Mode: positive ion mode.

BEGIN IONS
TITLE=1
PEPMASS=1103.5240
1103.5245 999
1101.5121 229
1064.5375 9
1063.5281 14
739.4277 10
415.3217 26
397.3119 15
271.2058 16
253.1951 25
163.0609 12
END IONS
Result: Best ion formula, uncertain: C51H84NaO24+. It comes off at 4.6 min.

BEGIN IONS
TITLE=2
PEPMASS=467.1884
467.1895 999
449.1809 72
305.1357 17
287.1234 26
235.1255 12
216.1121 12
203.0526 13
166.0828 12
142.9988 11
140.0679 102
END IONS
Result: Composition C21H32NaO10+; not identified further. This scan alone may not settle the call. It comes off at 2.9 min.

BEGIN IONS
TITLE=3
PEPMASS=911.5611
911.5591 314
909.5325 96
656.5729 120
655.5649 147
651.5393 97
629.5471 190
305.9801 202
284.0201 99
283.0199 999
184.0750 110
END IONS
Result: Likely formula C47H85O13P ([M+Na]+, ion C47H85NaO13P+). (p = 0.90). It comes off at 9.8 min.
Peaks: 651.5393: C36H75O9+ | 911.5591: C47H85NaO13P+ precursor

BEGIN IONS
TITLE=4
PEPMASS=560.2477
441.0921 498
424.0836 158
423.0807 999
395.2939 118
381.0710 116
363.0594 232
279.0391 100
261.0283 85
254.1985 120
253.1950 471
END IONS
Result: No confident formula. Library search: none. It comes off at 4.6 min.

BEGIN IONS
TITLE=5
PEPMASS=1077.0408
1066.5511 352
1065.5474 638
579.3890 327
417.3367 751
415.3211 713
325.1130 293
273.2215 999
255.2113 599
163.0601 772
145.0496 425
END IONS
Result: No confident formula. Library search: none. It comes off at 4.6 min.

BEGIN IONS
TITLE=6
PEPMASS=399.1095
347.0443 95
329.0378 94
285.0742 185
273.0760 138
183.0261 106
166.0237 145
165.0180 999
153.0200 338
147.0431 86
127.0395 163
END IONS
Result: Small ions: 127.0395 C6H7O3+. No confident formula. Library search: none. It comes off at 5.0 min.

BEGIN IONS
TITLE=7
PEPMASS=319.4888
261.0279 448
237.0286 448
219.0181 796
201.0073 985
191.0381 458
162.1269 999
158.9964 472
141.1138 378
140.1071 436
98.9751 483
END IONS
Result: No confident formula. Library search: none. It comes off at 4.3 min.

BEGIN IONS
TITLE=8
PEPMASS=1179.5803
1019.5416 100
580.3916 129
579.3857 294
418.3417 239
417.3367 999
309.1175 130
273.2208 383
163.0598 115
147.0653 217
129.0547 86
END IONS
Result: Tentatively Tigonin, CC1CCC2(OC1)OC1CC3C4CCC5CC(OC6OC(CO)C(OC7OC(CO)C(O)C(OC8OCC(O)C(O)C8O)C7OC7OC(CO)C(O)C(OC8OC(CO)C(O)C(O)C8O)C7O)C(O)C6O)CCC5(C)C4CCC3(C)C1C2C or a related isomer (C56H92O27, [M+H-H2O]+). (p = 0.51). It comes off at 5.3 min.
Peaks: 129.0547: C6H9O3+ | 147.0653: C6H11O4+ | 163.0598: C6H11O5+ | 273.2208: C19H29O+ | 309.1175: C12H21O9+ | 417.3367: C27H45O3+

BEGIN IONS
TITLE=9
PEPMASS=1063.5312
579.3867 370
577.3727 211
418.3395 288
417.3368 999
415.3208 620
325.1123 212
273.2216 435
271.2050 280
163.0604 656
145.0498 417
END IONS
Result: Tentatively CC(CCC1(O)OC2CC3C4CC=C5CC(OC6OC(CO)C(OC7OC(CO)C(O)C(O)C7OC7OC(CO)C(O)C(O)C7O)C(O)C6O)CCC5(C)C4CCC3(C)C2C1C)COC1OC(CO)C(O)C(O)C1O or a related isomer (C51H84O24, [M+H-H2O]+). (p = 0.50). It comes off at 5.2 min.
Peaks: 145.0498: C6H9O4+ | 163.0604: C6H11O5+ | 271.2050: C19H27O+ | 273.2216: C19H29O+ | 325.1123: C12H21O10+ | 415.3208: C27H43O3+ | 417.3368: C27H45O3+

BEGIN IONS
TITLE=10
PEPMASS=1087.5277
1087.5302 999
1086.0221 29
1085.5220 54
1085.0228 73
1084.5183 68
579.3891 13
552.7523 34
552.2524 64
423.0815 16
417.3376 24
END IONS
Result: Composition C51H84NaO23+; not identified further. Another ion of the same compound would help confirm this. It comes off at 5.2 min.

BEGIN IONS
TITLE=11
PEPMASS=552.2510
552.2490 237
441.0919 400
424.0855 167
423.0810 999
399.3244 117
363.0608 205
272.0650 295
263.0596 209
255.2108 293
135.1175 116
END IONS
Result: No confident formula. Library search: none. It comes off at 5.2 min.

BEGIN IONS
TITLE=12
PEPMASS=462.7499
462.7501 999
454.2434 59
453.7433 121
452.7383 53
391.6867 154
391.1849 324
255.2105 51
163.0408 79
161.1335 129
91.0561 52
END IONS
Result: No confident formula. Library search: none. It comes off at 4.7 min.

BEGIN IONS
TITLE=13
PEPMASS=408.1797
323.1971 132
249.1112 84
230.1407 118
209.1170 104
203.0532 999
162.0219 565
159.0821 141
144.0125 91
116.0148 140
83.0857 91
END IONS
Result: Likely formula C16H29N3O7S ([M+H]+, ion C16H30N3O7S+). This scan alone may not settle the call. (p = 0.91). It comes off at 3.2 min.
Peaks: 83.0857: C6H11+ | 162.0219: C5H8NO3S+ | 209.1170: C12H17O3+ | 230.1407: C14H18N2O+• | 249.1112: C14H17O4+
Ranked candidates for C16H29N3O7S [M+H]+: CCCC(CCO)SCC(NC(=O)CCC(N)C(=O)O)C(=O)NCC(=O)O: 0.30 | not listed: 0.70

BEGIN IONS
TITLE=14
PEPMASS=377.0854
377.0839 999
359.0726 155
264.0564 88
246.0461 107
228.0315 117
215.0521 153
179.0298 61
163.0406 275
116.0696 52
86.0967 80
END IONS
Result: Small ions: 116.0696 C5H10NO2+, 86.0967 C5H12N+. Commonly read as 86.0967 (leucine or isoleucine immonium), though other structures fit. No confident formula. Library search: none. It comes off at 3.0 min.

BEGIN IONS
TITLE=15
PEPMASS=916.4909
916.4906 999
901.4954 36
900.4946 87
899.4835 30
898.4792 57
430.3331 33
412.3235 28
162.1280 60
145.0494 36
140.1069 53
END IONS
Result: Precursor loses H2O to 898.4792. Small ions: 162.1280 C11H16N+, 140.1069 C8H14NO+. No confident formula. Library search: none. It comes off at 4.2 min.

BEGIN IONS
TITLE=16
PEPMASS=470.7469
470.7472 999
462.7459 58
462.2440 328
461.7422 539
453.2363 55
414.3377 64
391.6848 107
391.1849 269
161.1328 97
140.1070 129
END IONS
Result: Small ions: 161.1328 C12H17+, 140.1070 C8H14NO+. No confident formula. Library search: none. It comes off at 4.9 min.

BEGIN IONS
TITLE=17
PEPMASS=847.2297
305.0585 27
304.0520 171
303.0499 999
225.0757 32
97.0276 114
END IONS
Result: Tentatively CC1OC(OCC2OC(Oc3c(-c4ccc(O)c(O)c4)oc4cc(O)cc(O)c4c3=O)C(OC3OCC(O)(COC(=O)c4ccccc4)C3O)C(O)C2O)C(O)C(O)C1O or a related isomer (C39H42O21, [M+H]+). (p = 0.51). It comes off at 4.5 min.
Peaks: 97.0276: C5H5O2+ | 303.0499: C15H11O7+
Ranked candidates for C39H42O21 [M+H]+: CC1OC(OCC2OC(Oc3c(-c4ccc(O)c(O)c4)oc4cc(O)cc(O)c4c3=O)C(OC3OCC(O)(COC(=O)c4ccccc4)C3O)C(O)C2O)C(O)C(O)C1O: 0.42 | not listed: 0.58

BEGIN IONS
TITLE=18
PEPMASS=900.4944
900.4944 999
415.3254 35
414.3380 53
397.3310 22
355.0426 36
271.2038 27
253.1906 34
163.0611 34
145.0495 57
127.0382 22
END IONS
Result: Likely formula C45H73NO17 ([M+H]+, ion C45H74NO17+). It comes off at 4.6 min.

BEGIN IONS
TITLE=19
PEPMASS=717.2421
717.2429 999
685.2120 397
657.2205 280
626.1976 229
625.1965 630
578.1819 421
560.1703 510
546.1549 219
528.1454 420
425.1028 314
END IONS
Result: Precursor loses C2H4O2 to 657.2205. No confident formula. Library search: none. It comes off at 4.5 min.

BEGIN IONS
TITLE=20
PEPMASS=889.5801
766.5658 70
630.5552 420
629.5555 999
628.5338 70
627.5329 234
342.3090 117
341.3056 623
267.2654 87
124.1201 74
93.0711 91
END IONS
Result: Composition C47H86O13P+; not identified further. (p = 0.99). It comes off at 9.6 min.
Peaks: 341.3056: C21H41O3+ | 627.5329: C41H71O4+ | 630.5552: C41H74O4+•

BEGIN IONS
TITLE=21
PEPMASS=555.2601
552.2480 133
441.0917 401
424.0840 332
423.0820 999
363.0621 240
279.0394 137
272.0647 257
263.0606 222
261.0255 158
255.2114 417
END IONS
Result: No confident formula. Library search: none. It comes off at 5.2 min.

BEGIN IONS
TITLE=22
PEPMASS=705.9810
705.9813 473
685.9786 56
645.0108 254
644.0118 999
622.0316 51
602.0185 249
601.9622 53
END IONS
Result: No confident formula. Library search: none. It comes off at 2.2 min.

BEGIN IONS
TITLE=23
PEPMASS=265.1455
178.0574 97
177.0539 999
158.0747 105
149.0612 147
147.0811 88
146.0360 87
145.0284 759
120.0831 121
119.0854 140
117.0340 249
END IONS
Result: Small ions: 119.0854 C9H11+. No confident formula. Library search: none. It comes off at 2.9 min.

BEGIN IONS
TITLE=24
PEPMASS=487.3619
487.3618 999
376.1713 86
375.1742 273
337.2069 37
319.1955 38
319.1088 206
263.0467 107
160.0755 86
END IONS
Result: Best ion formula, uncertain: C25H52NaO7+. Another ion of the same compound would help confirm this. It comes off at 8.3 min.

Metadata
Source given for the study: food metagenome
Mass spectrometer: maXis
Sample: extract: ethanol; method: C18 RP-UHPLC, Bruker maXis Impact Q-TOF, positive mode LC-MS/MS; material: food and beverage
Title: Global Foodomics dataset 3500
